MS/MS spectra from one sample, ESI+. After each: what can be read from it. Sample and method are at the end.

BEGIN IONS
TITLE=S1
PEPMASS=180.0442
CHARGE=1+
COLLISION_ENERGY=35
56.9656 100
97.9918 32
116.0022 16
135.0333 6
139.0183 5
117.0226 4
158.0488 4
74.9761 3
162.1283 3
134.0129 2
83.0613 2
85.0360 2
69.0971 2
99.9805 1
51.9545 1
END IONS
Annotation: Reads as calcium adduct ion (CaC6H10N3O+). (p = 0.90). tR 9.7 min.

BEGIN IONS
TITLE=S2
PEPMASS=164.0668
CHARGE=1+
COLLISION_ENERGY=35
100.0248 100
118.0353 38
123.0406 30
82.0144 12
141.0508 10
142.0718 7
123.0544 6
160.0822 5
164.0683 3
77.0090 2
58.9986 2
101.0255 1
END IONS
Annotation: Reads as magnesium adduct ion (MgC6H10N3O+). (p = 0.56). tR 9.7 min.

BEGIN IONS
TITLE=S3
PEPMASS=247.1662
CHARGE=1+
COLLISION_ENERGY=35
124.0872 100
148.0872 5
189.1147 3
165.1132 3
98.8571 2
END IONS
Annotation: Composition C12H19N6+; not identified further. This scan alone may not settle the call. (p = 0.96). tR 9.7 min.
Fragment ions: 148.0872 C8H10N3+ | 124.0872 C6H10N3+

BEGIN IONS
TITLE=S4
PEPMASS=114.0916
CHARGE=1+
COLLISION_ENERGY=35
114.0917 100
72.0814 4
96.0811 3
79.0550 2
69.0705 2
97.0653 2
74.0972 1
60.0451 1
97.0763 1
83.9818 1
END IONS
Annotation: [M+H]+ of C6H11NO; best candidate, uncertain: Caprolactam, OC1=NCCCCC1. (p = 0.69). tR 9.7 min.
Fragment ions: 114.0917 precursor | 97.0653 C6H9O+ | 96.0811 C6H10N+ | 79.0550 C6H7+ | 72.0814 C4H10N+ | 69.0705 C5H9+ | 60.0451 C2H6NO+
Structure candidates for C6H11NO [M+H]+, most likely first: Caprolactam, OC1=NCCCCC1, p=0.69 | not listed, p=0.31

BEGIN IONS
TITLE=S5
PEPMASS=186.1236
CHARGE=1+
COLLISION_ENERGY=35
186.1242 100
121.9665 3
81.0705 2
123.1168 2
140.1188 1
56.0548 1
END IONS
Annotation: Best ion formula, uncertain: C8H16N3O2+. Another ion of the same compound would help confirm this. tR 9.8 min.

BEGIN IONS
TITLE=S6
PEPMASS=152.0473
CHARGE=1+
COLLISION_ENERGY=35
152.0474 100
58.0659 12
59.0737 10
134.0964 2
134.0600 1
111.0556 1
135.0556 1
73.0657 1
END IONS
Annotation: Ion C6H11KNO+, likely [M+K]+ of C6H11NO; structure open. Another ion of the same compound would help confirm this. (p = 0.78). tR 10.0 min.
Fragment ions: 152.0474 precursor | 73.0657 C4H9O+ | 58.0659 C3H8N+

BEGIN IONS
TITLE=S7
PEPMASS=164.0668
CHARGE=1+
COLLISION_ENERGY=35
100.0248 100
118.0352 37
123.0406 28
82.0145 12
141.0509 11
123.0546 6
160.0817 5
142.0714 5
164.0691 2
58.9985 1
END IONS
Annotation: Reads as magnesium adduct ion (MgC6H10N3O+). (p = 0.56). tR 10.1 min.

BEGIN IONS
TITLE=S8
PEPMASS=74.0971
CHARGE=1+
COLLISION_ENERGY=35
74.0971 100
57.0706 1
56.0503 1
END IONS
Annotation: Best ion formula, uncertain: C4H12N+. Likely class: Organonitrogen compounds. (p = 0.86). tR 10.2 min.
Fragment ions: 74.0971 precursor | 57.0706 C4H9+

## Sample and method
Sample metadata: a blank or control run
